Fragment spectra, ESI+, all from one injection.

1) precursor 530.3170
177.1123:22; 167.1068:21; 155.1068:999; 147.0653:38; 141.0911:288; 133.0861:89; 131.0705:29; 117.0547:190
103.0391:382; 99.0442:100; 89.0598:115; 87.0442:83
C23H48NO12+; most likely C23H44O12 as [M+NH4]+. No structure assigned. Confidence 0.79. Observed at 6.1 min.
Peak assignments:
- 155.1068 C9H15O2+
- 141.0911 C8H13O2+
- 133.0861 C6H13O3+
- 117.0547 C5H9O3+
- 103.0391 C4H7O3+
- 99.0442 C5H7O2+
- 89.0598 C4H9O2+
- 87.0442 C4H7O2+

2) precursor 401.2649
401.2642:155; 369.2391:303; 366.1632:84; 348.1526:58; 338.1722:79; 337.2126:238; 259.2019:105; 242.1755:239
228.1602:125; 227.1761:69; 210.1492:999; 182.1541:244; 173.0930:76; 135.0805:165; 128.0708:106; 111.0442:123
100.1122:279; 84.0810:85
[M+H]+ of C20H36N2O6; a weak lead is COC(=O)CCCCC(=O)NCCCCCCNC(=O)CCCCC(=O)OC or something close to it. Likely class: Fatty Acyls. Confidence 0.51. Observed at 6.2 min.
Peak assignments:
- 401.2642 precursor
- 369.2391 C19H33N2O5+ (CH4O lost)
- 337.2126 C18H29N2O4+ (C2H8O2 lost)
- 259.2019 C13H27N2O3+
- 242.1755 C13H24NO3+
- 228.1602 C12H22NO3+
- 227.1761 C12H23N2O2+
- 210.1492 C12H20NO2+
- 182.1541 C11H20NO+
- 173.0930 C7H13N2O3+
- 135.0805 C9H11O+
- 128.0708 C6H10NO2+
- 111.0442 C6H7O2+
- 100.1122 C6H14N+
- 84.0810 C5H10N+

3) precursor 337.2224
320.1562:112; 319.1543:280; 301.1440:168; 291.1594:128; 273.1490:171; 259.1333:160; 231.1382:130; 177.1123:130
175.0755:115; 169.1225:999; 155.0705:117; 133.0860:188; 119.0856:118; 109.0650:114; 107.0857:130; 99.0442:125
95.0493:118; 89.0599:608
C16H33O7+; most likely C16H32O7 as [M+H]+. No structure assigned. Confidence 0.90. Observed at 6.3 min.
Peak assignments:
- 177.1123 C8H17O4+
- 175.0755 C11H11O2+
- 169.1225 C10H17O2+
- 155.0705 C8H11O3+
- 133.0860 C6H13O3+
- 119.0856 C9H11+
- 109.0650 C7H9O+
- 107.0857 C8H11+
- 99.0442 C5H7O2+
- 95.0493 C6H7O+
- 89.0599 C4H9O2+

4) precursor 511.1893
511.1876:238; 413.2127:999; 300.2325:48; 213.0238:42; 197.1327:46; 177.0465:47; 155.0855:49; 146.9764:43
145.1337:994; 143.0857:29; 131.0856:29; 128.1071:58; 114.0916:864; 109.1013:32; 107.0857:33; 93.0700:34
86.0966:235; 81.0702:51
Neutral losses: H3PO4 to 413.2127. Small ions: 145.1337 C7H17N2O+, 128.1071 C7H14NO+, 114.0916 C6H12NO+, 86.0966 C5H12N+, 81.0702 C6H9+. Formula: undetermined. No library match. Observed at 6.3 min.

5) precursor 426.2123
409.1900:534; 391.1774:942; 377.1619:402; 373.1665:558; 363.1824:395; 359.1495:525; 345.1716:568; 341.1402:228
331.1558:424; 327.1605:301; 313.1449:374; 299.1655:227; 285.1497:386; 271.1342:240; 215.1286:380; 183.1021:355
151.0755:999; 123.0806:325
C21H32NO8+; most likely C21H28O8 as [M+NH4]+. No structure assigned. Observed at 6.5 min.

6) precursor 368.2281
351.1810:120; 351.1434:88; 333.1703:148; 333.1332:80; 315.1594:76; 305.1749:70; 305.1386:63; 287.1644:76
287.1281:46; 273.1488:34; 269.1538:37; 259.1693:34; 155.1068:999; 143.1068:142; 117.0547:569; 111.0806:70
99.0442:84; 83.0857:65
C16H34NO8+; most likely C16H30O8 as [M+NH4]+. No structure assigned. Confidence 0.84. Observed at 6.5 min.
Peak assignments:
- 155.1068 C9H15O2+
- 143.1068 C8H15O2+
- 117.0547 C5H9O3+
- 111.0806 C7H11O+
- 99.0442 C5H7O2+
- 83.0857 C6H11+

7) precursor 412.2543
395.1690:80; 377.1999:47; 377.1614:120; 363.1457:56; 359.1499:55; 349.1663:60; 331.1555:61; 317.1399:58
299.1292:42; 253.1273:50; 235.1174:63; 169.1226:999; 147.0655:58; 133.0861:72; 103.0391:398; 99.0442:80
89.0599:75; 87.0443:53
C18H38NO9+; most likely C18H34O9 as [M+NH4]+. No structure assigned. Likely class: Carboxylic acids and derivatives. Confidence 0.89. Observed at 6.6 min.
Peak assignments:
- 235.1174 C10H19O6+
- 169.1226 C10H17O2+
- 147.0655 C6H11O4+
- 133.0861 C6H13O3+
- 103.0391 C4H7O3+
- 99.0442 C5H7O2+
- 89.0599 C4H9O2+
- 87.0443 C4H7O2+

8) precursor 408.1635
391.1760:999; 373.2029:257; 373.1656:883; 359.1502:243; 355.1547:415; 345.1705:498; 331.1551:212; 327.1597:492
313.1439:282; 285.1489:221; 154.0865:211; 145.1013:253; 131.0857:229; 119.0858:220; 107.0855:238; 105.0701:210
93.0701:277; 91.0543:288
Ion formula C18H27NNaO8+; adduct and structure open. This ion alone may not settle the call. Observed at 6.6 min.

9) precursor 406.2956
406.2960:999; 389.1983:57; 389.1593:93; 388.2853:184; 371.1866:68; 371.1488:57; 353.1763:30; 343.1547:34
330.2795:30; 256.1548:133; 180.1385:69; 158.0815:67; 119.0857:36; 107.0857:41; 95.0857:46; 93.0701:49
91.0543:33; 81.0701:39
C24H40NO4+; most likely C24H39NO4 as [M+H]+. No structure assigned. Confidence 0.77. Observed at 6.7 min.
Peak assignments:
- 406.2960 precursor
- 388.2853 C24H38NO3+ (H2O lost)
- 330.2795 C22H36NO+ (C2H4O3 lost)
- 256.1548 C13H22NO4+
- 180.1385 C11H18NO+
- 158.0815 C7H12NO3+
- 119.0857 C9H11+
- 107.0857 C8H11+
- 95.0857 C7H11+
- 93.0701 C7H9+
- 91.0543 C7H7+
- 81.0701 C6H9+

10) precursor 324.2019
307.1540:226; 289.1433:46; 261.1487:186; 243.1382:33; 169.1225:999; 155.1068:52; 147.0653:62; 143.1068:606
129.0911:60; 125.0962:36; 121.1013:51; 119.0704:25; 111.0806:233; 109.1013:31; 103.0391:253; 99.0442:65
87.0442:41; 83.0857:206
Tentative composition C14H30NO7+. The call may need more than this one scan. Confidence 0.73. Observed at 6.7 min.
Peak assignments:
- 169.1225 C10H17O2+
- 155.1068 C9H15O2+
- 147.0653 C6H11O4+
- 143.1068 C8H15O2+
- 129.0911 C7H13O2+
- 121.1013 C9H13+
- 111.0806 C7H11O+
- 103.0391 C4H7O3+
- 99.0442 C5H7O2+
- 87.0442 C4H7O2+
- 83.0857 C6H11+

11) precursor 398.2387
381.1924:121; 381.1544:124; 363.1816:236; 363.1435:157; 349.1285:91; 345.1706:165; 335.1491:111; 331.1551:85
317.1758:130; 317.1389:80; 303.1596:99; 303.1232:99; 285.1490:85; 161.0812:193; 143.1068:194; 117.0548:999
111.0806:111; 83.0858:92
Tentative composition C17H36NO9+. A better scan would help confirm this. Confidence 0.78. Observed at 6.7 min.
Peak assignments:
- 161.0812 C7H13O4+
- 143.1068 C8H15O2+
- 117.0548 C5H9O3+
- 111.0806 C7H11O+
- 83.0858 C6H11+

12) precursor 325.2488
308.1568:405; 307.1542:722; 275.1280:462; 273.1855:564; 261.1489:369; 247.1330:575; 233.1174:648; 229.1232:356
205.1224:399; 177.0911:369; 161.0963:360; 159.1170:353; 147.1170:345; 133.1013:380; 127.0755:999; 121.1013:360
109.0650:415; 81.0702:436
Tentative composition C18H33N2O3+. The call may need more than this one scan. Confidence 0.61. Observed at 6.8 min.
Peak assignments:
- 177.0911 C11H13O2+
- 161.0963 C11H13O+
- 159.1170 C12H15+
- 147.1170 C11H15+
- 133.1013 C10H13+
- 127.0755 C7H11O2+
- 121.1013 C9H13+
- 109.0650 C7H9O+
- 81.0702 C6H9+

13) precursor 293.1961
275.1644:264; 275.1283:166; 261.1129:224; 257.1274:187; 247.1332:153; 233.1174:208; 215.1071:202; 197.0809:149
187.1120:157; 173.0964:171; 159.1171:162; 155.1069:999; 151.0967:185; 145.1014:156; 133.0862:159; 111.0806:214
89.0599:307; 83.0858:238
C14H29O6+; most likely C14H28O6 as [M+H]+. No structure assigned. Confidence 0.86. Observed at 6.9 min.
Peak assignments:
- 159.1171 C12H15+
- 155.1069 C9H15O2+
- 151.0967 C6H15O4+
- 145.1014 C11H13+
- 133.0862 C6H13O3+
- 111.0806 C7H11O+
- 89.0599 C4H9O2+
- 83.0858 C6H11+

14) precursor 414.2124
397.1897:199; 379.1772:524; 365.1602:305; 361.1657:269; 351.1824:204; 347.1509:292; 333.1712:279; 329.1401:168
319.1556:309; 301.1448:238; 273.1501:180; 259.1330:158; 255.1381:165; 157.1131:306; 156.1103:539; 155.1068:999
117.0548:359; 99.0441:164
Tentative composition C20H32NO8+. Observed at 7.1 min.

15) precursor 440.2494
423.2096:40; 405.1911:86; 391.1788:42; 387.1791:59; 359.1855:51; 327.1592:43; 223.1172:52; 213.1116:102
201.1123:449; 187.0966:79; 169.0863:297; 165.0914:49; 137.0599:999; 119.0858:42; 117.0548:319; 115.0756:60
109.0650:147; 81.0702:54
Tentative composition C19H38NO10+. Confidence 0.75. Observed at 7.2 min.
Peak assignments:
- 223.1172 C9H19O6+
- 213.1116 C11H17O4+
- 201.1123 C10H17O4+
- 187.0966 C9H15O4+
- 169.0863 C9H13O3+
- 165.0914 C10H13O2+
- 137.0599 C8H9O2+
- 119.0858 C9H11+
- 117.0548 C5H9O3+
- 115.0756 C6H11O2+
- 109.0650 C7H9O+
- 81.0702 C6H9+

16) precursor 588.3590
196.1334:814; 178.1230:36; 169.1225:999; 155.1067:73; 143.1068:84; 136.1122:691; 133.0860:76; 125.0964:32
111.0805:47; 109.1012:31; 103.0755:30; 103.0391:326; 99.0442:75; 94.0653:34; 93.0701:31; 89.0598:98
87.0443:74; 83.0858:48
Ion formula C26H54NO13+; adduct and structure open. Likely class: Carboxylic acids and derivatives. A better scan would help confirm this. Confidence 0.97. Observed at 7.3 min.
Peak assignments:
- 196.1334 C11H18NO2+
- 169.1225 C10H17O2+
- 155.1067 C9H15O2+
- 143.1068 C8H15O2+
- 133.0860 C6H13O3+
- 111.0805 C7H11O+
- 103.0391 C4H7O3+
- 99.0442 C5H7O2+
- 89.0598 C4H9O2+
- 87.0443 C4H7O2+
- 83.0858 C6H11+

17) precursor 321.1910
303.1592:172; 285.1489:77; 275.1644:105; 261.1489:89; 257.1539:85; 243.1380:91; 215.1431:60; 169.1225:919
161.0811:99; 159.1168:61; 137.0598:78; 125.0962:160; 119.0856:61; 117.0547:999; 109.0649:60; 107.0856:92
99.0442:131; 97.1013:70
C15H29O7+; most likely C15H28O7 as [M+H]+. No structure assigned. Confidence 0.88. Observed at 7.4 min.
Peak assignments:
- 169.1225 C10H17O2+
- 161.0811 C7H13O4+
- 159.1168 C12H15+
- 137.0598 C8H9O2+
- 125.0962 C8H13O+
- 119.0856 C9H11+
- 117.0547 C5H9O3+
- 109.0649 C7H9O+
- 107.0856 C8H11+
- 99.0442 C5H7O2+
- 97.1013 C7H13+

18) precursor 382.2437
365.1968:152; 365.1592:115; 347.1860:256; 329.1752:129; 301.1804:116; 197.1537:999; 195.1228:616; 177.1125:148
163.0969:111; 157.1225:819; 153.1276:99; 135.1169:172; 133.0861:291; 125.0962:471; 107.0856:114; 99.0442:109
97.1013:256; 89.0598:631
C17H36NO8+; most likely C17H32O8 as [M+NH4]+. No structure assigned. A better scan would help confirm this. Confidence 0.75. Observed at 7.5 min.
Peak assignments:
- 197.1537 C12H21O2+
- 195.1228 C8H19O5+
- 177.1125 C8H17O4+
- 163.0969 C7H15O4+
- 157.1225 C9H17O2+
- 153.1276 C10H17O+
- 135.1169 C10H15+
- 133.0861 C6H13O3+
- 125.0962 C8H13O+
- 107.0856 C8H11+
- 99.0442 C5H7O2+
- 97.1013 C7H13+
- 89.0598 C4H9O2+

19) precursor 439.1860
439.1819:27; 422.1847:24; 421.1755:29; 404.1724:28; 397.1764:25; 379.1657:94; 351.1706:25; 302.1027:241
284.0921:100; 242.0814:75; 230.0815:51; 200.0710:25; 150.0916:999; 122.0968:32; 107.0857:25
Tentative composition C24H27N2O6+. Confidence 0.75. Observed at 7.6 min.
Peak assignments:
- 439.1819 precursor
- 379.1657 C22H23N2O4+ (C2H4O2 lost)
- 302.1027 C16H16NO5+
- 284.0921 C16H14NO4+
- 242.0814 C14H12NO3+
- 230.0815 C13H12NO3+
- 150.0916 C9H12NO+

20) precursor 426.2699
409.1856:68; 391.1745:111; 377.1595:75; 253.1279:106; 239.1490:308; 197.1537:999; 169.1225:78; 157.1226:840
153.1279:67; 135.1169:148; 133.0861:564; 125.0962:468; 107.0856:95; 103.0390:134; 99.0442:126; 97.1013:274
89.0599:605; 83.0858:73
Tentative composition C19H40NO9+. Confidence 0.53. Observed at 7.6 min.
Peak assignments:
- 253.1279 C10H21O7+
- 239.1490 C10H23O6+
- 197.1537 C12H21O2+
- 169.1225 C10H17O2+
- 157.1226 C9H17O2+
- 153.1279 C10H17O+
- 135.1169 C10H15+
- 133.0861 C6H13O3+
- 125.0962 C8H13O+
- 107.0856 C8H11+
- 103.0390 C4H7O3+
- 99.0442 C5H7O2+
- 97.1013 C7H13+
- 89.0599 C4H9O2+
- 83.0858 C6H11+

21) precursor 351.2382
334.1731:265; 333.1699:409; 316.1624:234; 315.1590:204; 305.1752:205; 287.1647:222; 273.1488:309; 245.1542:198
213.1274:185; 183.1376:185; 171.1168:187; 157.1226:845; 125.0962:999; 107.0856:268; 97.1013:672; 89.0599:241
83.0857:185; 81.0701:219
C17H35O7+; most likely C17H34O7 as [M+H]+. No structure assigned. Confidence 0.87. Observed at 7.6 min.
Peak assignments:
- 183.1376 C11H19O2+
- 171.1168 C13H15+
- 157.1226 C9H17O2+
- 125.0962 C8H13O+
- 107.0856 C8H11+
- 97.1013 C7H13+
- 89.0599 C4H9O2+
- 83.0857 C6H11+
- 81.0701 C6H9+

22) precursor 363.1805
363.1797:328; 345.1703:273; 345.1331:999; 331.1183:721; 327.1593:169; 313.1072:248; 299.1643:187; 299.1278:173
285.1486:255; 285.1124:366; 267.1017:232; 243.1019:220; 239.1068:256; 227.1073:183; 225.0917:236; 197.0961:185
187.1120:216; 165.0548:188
C20H27O6+; most likely C20H26O6 as [M+H]+. No structure assigned. Confidence 0.95. Observed at 7.7 min.
Peak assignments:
- 363.1797 precursor
- 345.1703 C20H25O5+ (H2O lost)
- 327.1593 C20H23O4+ (2 H2O lost)
- 299.1643 C19H23O3+ (CH2O2 + H2O lost)
- 299.1278 C18H19O4+ (C2H8O2 lost)
- 285.1486 C18H21O3+ (C2H6O3 lost)
- 285.1124 C17H17O4+ (C3H10O2 lost)
- 267.1017 C17H15O3+ (C3H12O3 lost)
- 243.1019 C15H15O3+
- 227.1073 C15H15O2+
- 197.0961 C14H13O+
- 187.1120 C13H15O+
- 165.0548 C9H9O3+

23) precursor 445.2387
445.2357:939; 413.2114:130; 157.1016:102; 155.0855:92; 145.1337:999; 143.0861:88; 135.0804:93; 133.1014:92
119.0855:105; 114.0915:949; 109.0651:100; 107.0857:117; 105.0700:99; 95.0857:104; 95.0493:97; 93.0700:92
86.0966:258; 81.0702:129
Small ions: 157.1016 C12H13+, 155.0855 C12H11+, 145.1337 C7H17N2O+, 143.0861 C11H11+, 135.0804 C9H11O+, 133.1014 C10H13+, 119.0855 C9H11+, 114.0915 C6H12NO+, 109.0651 C7H9O+, 107.0857 C8H11+, 105.0700 C8H9+, 95.0857 C7H11+, 95.0493 C6H7O+, 93.0700 C7H9+, 86.0966 C5H12N+, 81.0702 C6H9+. Formula: undetermined. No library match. Observed at 7.9 min.

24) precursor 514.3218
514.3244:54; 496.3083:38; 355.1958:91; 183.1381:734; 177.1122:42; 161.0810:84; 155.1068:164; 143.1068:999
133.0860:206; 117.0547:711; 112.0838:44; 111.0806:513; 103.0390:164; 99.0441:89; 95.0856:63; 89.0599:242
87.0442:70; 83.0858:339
C23H48NO11+; most likely C23H44O11 as [M+NH4]+. No structure assigned. Likely class: Carboxylic acids and derivatives. A better scan would help confirm this. Confidence 0.90. Observed at 7.9 min.
Peak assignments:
- 514.3244 precursor
- 355.1958 C15H31O9+
- 183.1381 C11H19O2+
- 177.1122 C8H17O4+
- 161.0810 C7H13O4+
- 155.1068 C9H15O2+
- 143.1068 C8H15O2+
- 133.0860 C6H13O3+
- 117.0547 C5H9O3+
- 111.0806 C7H11O+
- 103.0390 C4H7O3+
- 99.0441 C5H7O2+
- 95.0856 C7H11+
- 89.0599 C4H9O2+
- 87.0442 C4H7O2+
- 83.0858 C6H11+

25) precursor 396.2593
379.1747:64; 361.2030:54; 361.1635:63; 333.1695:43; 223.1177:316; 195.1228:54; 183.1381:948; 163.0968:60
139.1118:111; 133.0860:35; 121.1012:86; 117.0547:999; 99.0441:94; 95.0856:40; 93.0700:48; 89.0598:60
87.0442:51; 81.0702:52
C18H38NO8+; most likely C18H34O8 as [M+NH4]+. No structure assigned. Confidence 0.83. Observed at 7.9 min.
Peak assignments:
- 223.1177 C9H19O6+
- 195.1228 C8H19O5+
- 183.1381 C11H19O2+
- 163.0968 C7H15O4+
- 139.1118 C9H15O+
- 121.1012 C9H13+
- 117.0547 C5H9O3+
- 99.0441 C5H7O2+
- 93.0700 C7H9+
- 89.0598 C4H9O2+
- 87.0442 C4H7O2+
- 81.0702 C6H9+

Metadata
Source given for the study: Ocean Environmental Samples
Instrument: Q Exactive
Sample: method: Q Exactive
Study: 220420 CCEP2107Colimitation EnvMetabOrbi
